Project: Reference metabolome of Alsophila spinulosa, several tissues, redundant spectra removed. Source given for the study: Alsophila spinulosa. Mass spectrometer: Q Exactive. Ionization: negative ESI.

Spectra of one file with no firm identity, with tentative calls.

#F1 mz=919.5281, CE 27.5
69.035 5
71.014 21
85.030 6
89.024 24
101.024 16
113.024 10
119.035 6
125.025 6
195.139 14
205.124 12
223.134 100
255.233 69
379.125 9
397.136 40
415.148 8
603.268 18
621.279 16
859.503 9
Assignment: Fragments with one fitting formula: 125.025 C6H5O3-, 119.035 C4H7O4-, 113.024 C5H5O3-, 101.024 C4H5O3-, 89.024 C3H5O3-, 85.030 C4H5O2-, 71.014 C3H3O2-, 69.035 C4H5O-.

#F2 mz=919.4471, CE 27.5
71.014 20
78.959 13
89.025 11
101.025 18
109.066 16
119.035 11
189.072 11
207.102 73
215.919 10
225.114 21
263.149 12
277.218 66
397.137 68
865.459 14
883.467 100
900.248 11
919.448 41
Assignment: Fragments with one fitting formula: 119.035 C4H7O4-, 109.066 C7H9O-, 101.025 C4H5O3-, 89.025 C3H5O3-, 71.014 C3H3O2-.

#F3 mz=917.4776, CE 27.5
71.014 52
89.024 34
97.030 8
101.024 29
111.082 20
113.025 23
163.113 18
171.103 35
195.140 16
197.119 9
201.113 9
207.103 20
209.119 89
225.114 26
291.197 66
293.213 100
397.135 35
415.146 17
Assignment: Fragments with one fitting formula: 171.103 C9H15O3-, 163.113 C11H15O-, 113.025 C5H5O3-, 111.082 C7H11O-, 101.024 C4H5O3-, 97.030 C5H5O2-, 89.024 C3H5O3-, 71.014 C3H3O2-.

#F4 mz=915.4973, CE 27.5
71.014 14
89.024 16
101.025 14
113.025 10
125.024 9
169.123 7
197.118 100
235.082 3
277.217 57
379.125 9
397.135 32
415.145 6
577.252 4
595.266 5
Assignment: Fragments with one fitting formula: 169.123 C10H17O2-, 125.024 C6H5O3-, 113.025 C5H5O3-, 101.025 C4H5O3-, 89.024 C3H5O3-, 71.014 C3H3O2-.

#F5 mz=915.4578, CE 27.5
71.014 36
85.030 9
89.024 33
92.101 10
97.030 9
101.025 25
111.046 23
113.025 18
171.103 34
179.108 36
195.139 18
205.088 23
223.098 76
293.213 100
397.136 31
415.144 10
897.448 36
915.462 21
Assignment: Likely formula C45H72O19 ([M-H]-, ion C45H71O19-). Confidence 0.70.
Peak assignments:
- 71.014 C3H3O2-
- 85.030 C4H5O2-
- 89.024 C3H5O3-
- 97.030 C5H5O2-
- 101.025 C4H5O3-
- 111.046 C6H7O2-
- 113.025 C5H5O3-
- 171.103 C9H15O3-
- 179.108 C11H15O2-
- 195.139 C12H19O2-
- 205.088 C12H13O3-
- 223.098 C12H15O4-
- 293.213 C18H29O3-
- 397.136 C15H25O12-
- 897.448 C45H69O18- (H2O lost)
- 915.462 precursor

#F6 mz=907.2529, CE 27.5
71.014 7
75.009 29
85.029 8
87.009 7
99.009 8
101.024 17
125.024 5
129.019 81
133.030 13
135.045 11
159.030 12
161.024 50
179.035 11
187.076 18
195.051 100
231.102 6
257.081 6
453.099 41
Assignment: Fragments with one fitting formula: 159.030 C6H7O5-, 129.019 C5H5O4-, 125.024 C6H5O3-, 101.024 C4H5O3-, 99.009 C4H3O3-, 87.009 C3H3O3-, 85.029 C4H5O2-, 75.009 C2H3O3-, 71.014 C3H3O2-.

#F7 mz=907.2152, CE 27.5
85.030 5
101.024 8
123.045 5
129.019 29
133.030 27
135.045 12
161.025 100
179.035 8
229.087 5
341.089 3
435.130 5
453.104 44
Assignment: Ion formula probably C40H43O24-. Confidence 0.82.
Peak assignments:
- 85.030 C4H5O2-
- 101.024 C4H5O3-
- 123.045 C7H7O2-
- 129.019 C5H5O4-
- 133.030 C8H5O2-
- 135.045 C8H7O2-
- 161.025 C9H5O3-
- 179.035 C9H7O4-
- 229.087 C14H13O3-
- 435.130 C21H23O10-
- 453.104 C20H21O12-

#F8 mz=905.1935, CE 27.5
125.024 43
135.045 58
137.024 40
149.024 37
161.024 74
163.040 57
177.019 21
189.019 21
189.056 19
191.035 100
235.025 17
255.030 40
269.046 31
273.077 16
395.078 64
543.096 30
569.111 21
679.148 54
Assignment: Ion formula probably C47H37O19-. Class: Flavonoids. Confidence 0.83.
Peak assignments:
- 125.024 C6H5O3-
- 135.045 C8H7O2-
- 137.024 C7H5O3-
- 149.024 C8H5O3-
- 161.024 C9H5O3-
- 163.040 C9H7O3-
- 177.019 C9H5O4-
- 189.056 C11H9O3-
- 191.035 C10H7O4-
- 235.025 C11H7O6-
- 269.046 C15H9O5-
- 273.077 C15H13O5-
- 395.078 C21H15O8-
- 569.111 C31H21O11-
- 679.148 C37H27O13-

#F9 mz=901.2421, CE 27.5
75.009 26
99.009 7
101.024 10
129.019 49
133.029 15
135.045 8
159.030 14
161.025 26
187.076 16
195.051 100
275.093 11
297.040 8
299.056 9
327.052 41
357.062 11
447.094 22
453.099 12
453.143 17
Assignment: Fragments with one fitting formula: 159.030 C6H7O5-, 129.019 C5H5O4-, 101.024 C4H5O3-, 99.009 C4H3O3-, 75.009 C2H3O3-.

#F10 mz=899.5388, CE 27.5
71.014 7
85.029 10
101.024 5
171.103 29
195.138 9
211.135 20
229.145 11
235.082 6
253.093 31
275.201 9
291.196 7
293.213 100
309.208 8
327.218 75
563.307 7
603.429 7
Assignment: Fragments with one fitting formula: 171.103 C9H15O3-, 101.024 C4H5O3-, 85.029 C4H5O2-, 71.014 C3H3O2-.

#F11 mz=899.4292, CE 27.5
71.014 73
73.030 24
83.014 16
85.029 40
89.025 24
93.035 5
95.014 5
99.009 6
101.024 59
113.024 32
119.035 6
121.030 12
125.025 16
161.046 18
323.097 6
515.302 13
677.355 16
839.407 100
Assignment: [M+CH3COO]- of C42H64O17; probably COC1CC(OC2CCC3(C)C(CCC45CCC(C6=CC(=O)OC6)C(C)(CCC43)C5=O)C2)OC(C)C1OC1OC(COC2OC(CO)C(O)C(O)C2O)C(O)C(O)C1O or a near isomer. Confidence 0.78.
Peak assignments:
- 71.014 C3H3O2-
- 73.030 C3H5O2-
- 83.014 C4H3O2-
- 85.029 C4H5O2-
- 89.025 C3H5O3-
- 93.035 C6H5O-
- 95.014 C5H3O2-
- 99.009 C4H3O3-
- 101.024 C4H5O3-
- 113.024 C5H5O3-
- 119.035 C4H7O4-
- 121.030 C7H5O2-
- 125.025 C6H5O3-
- 161.046 C6H9O5-
- 515.302 C30H43O7-
- 677.355 C36H53O12-
- 839.407 C42H63O17- (C2H4O2 lost)

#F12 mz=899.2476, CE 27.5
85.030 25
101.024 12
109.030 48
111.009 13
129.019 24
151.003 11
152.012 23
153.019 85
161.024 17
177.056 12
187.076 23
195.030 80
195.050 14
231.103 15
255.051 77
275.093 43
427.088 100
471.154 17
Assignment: Fragments with one fitting formula: 129.019 C5H5O4-, 111.009 C5H3O3-, 109.030 C6H5O2-, 101.024 C4H5O3-, 85.030 C4H5O2-.

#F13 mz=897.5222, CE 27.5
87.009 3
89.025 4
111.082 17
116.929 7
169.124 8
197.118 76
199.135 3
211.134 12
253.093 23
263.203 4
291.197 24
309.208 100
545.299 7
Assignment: Fragments with one fitting formula: 169.124 C10H17O2-, 111.082 C7H11O-.

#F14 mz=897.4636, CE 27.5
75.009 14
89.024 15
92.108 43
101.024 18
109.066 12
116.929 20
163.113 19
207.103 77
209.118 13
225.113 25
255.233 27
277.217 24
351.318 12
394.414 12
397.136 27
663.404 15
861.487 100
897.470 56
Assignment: Neutral losses: HCl to 861.487. Fragments with one fitting formula: 163.113 C11H15O-, 109.066 C7H9O-, 101.024 C4H5O3-, 89.024 C3H5O3-, 75.009 C2H3O3-.

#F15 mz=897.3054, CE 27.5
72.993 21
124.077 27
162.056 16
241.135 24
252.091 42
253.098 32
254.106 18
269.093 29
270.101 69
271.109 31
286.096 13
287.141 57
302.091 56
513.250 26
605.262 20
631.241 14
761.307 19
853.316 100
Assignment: Neutral losses: CO2 to 853.316. Fragments with one fitting formula: 124.077 C7H10NO-, 72.993 C2HO3-.

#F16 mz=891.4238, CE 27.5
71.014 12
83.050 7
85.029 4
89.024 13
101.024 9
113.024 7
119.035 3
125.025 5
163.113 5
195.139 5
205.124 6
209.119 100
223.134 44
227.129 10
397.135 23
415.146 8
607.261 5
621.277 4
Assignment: Fragments with one fitting formula: 113.024 C5H5O3-, 101.024 C4H5O3-, 89.024 C3H5O3-, 83.050 C5H7O-, 71.014 C3H3O2-.

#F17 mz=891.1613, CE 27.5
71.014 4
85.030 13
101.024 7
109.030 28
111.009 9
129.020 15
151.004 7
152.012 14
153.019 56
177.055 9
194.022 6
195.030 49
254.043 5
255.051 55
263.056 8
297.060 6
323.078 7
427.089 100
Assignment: Fragments with one fitting formula: 129.020 C5H5O4-, 111.009 C5H3O3-, 109.030 C6H5O2-, 101.024 C4H5O3-, 85.030 C4H5O2-.

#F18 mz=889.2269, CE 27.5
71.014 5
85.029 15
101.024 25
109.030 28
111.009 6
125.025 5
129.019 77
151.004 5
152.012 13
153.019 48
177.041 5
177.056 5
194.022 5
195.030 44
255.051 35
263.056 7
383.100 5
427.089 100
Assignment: Fragments with one fitting formula: 129.019 C5H5O4-, 111.009 C5H3O3-, 109.030 C6H5O2-, 101.024 C4H5O3-, 85.029 C4H5O2-.

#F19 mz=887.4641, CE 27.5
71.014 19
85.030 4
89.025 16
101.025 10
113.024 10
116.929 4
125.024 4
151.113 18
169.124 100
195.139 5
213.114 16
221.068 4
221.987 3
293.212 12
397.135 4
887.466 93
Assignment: Ion formula probably C44H71O18-. Confidence 0.65.
Peak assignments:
- 71.014 C3H3O2-
- 85.030 C4H5O2-
- 89.025 C3H5O3-
- 101.025 C4H5O3-
- 113.024 C5H5O3-
- 125.024 C6H5O3-
- 151.113 C10H15O-
- 169.124 C10H17O2-
- 195.139 C12H19O2-
- 213.114 C11H17O4-
- 293.212 C18H29O3-
- 397.135 C15H25O12-
- 887.466 precursor

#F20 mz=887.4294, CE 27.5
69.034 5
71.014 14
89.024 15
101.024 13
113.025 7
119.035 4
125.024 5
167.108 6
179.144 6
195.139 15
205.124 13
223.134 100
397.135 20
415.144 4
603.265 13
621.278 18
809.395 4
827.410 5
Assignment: Ion formula probably C43H67O19-. Confidence 0.85.
Peak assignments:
- 69.034 C4H5O-
- 71.014 C3H3O2-
- 89.024 C3H5O3-
- 101.024 C4H5O3-
- 113.025 C5H5O3-
- 119.035 C4H7O4-
- 125.024 C6H5O3-
- 167.108 C10H15O2-
- 179.144 C12H19O-
- 195.139 C12H19O2-
- 205.124 C13H17O2-
- 223.134 C13H19O3-
- 397.135 C15H25O12-
- 603.265 C28H43O14-
- 621.278 C28H45O15-
- 809.395 C41H61O16- (C2H6O3 lost)
- 827.410 C41H63O17- (C2H4O2 lost)

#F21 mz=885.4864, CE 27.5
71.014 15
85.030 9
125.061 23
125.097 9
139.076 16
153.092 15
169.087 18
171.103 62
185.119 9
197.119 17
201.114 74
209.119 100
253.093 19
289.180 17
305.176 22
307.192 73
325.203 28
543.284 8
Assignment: Fragments with one fitting formula: 171.103 C9H15O3-, 125.097 C8H13O-, 125.061 C7H9O2-, 85.030 C4H5O2-, 71.014 C3H3O2-.

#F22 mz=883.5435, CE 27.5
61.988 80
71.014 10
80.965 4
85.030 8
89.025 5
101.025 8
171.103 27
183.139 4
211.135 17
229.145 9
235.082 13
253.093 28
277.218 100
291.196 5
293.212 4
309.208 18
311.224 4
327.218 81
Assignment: Fragments with one fitting formula: 171.103 C9H15O3-, 101.025 C4H5O3-, 89.025 C3H5O3-, 85.030 C4H5O2-, 71.014 C3H3O2-.

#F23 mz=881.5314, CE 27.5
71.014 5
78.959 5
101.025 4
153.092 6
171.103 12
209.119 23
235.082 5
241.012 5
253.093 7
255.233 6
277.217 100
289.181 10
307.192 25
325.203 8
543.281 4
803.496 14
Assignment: Fragments with one fitting formula: 171.103 C9H15O3-, 71.014 C3H3O2-.

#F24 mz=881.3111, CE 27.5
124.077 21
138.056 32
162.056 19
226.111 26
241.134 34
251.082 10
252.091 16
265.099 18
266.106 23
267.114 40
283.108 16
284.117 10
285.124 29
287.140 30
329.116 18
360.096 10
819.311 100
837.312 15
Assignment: Fragments with one fitting formula: 138.056 C7H8NO2-, 124.077 C7H10NO-.

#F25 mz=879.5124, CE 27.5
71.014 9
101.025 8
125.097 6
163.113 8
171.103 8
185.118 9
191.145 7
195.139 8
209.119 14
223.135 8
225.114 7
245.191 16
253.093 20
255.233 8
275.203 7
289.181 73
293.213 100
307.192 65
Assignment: Fragments with one fitting formula: 171.103 C9H15O3-, 163.113 C11H15O-, 125.097 C8H13O-, 101.025 C4H5O3-, 71.014 C3H3O2-.
